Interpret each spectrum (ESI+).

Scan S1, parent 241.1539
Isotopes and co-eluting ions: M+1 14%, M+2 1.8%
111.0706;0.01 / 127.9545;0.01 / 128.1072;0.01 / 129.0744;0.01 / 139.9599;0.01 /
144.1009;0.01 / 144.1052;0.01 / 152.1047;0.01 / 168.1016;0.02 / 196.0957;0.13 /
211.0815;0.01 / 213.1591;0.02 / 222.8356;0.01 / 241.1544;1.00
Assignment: Best ion formula, uncertain: C12H21N2O3+. A better scan would help confirm this. Retention time: 1.1 min. CE 15.
Peak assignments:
- m/z 128.1072 C7H14NO+ loss of C5H7NO2
- m/z 144.1009 C7H14NO2+ loss of C5H7NO
- m/z 168.1016 C9H14NO2+ loss of C3H7NO
- m/z 196.0957 C10H14NO3+ loss of C2H7N
- m/z 213.1591 C11H21N2O2+ loss of CO
- m/z 241.1544 C12H21N2O3+ precursor

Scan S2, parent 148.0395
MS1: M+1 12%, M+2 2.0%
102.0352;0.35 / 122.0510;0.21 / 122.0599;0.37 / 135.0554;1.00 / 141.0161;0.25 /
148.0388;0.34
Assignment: Best ion formula, uncertain: C8H6NO2+. May be an in-source fragment. Some main peaks are unassigned, so the spectrum may be mixed. Retention time: 1.5 min. CE 15.

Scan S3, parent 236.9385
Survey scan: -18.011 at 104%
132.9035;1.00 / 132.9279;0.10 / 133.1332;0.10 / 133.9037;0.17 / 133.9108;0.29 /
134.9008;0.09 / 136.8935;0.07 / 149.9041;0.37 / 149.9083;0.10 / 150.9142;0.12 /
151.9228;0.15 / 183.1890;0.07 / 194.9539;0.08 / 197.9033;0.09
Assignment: Likely inorganic or metal-containing ion. Retention time: 0.1 min. CE 15.

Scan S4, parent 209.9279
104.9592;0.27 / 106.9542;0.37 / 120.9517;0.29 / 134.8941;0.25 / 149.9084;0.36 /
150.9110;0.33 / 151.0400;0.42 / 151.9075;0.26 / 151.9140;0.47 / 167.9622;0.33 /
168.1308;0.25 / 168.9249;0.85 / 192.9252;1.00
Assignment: Likely inorganic or metal-containing ion. A better scan would help confirm this. The spectrum may be mixed. Retention time: 0.3 min. CE 15.

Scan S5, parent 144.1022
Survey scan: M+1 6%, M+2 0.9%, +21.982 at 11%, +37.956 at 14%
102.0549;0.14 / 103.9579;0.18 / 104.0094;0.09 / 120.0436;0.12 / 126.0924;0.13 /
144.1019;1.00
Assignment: Best ion formula, uncertain: C7H14NO2+. Retention time: 1.3 min. CE 15.

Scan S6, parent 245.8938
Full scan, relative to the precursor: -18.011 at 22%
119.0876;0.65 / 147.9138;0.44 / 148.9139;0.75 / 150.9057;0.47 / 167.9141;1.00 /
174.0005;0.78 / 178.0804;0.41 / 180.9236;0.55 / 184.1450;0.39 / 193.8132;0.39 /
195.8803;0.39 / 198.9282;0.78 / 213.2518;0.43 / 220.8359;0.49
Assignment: Likely inorganic or metal-containing ion. A better scan would help confirm this. Retention time: 0.5 min. CE 15.

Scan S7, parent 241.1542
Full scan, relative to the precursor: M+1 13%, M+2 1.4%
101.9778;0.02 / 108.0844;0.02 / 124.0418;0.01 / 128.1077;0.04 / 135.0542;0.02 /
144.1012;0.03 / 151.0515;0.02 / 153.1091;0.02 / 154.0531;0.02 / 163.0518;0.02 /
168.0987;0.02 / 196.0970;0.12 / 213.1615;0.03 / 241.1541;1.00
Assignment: Composition C12H21N2O3+; not identified further. A better scan would help confirm this. Retention time: 0.9 min. CE 15.
Peak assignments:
- m/z 128.1077 C7H14NO+ loss of C5H7NO2
- m/z 144.1012 C7H14NO2+ loss of C5H7NO
- m/z 196.0970 C10H14NO3+ loss of C2H7N
- m/z 213.1615 C11H21N2O2+ loss of CO
- m/z 241.1541 C12H21N2O3+ precursor

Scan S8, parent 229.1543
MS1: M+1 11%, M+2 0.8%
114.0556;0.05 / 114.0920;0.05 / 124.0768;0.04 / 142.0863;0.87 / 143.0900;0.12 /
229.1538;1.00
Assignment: [M]+ of C11H21N2O3; best candidate, uncertain: Tmap, CC(C(=O)N1CCCC1C(=O)[O-])[N+](C)(C)C. Retention time: 1.3 min. CE 15.
Structure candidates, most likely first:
- Tmap, CC(C(=O)N1CCCC1C(=O)[O-])[N+](C)(C)C as [M]+ 0.66
- C[N+](C)(C)CCC(=O)N1CCCC1C(=O)O as [M]+ (in silico) 0.03
- none of these 0.31
Peak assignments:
- m/z 114.0556 C5H8NO2+ loss of C6H13NO
- m/z 114.0920 C6H12NO+ loss of C5H9NO2
- m/z 124.0768 C7H10NO+ loss of C4H11NO2
- m/z 142.0863 C7H12NO2+ loss of C4H9NO
- m/z 229.1538 C11H21N2O3+ precursor

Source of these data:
Mass spectrometer: Waters SYNAPT G2-S
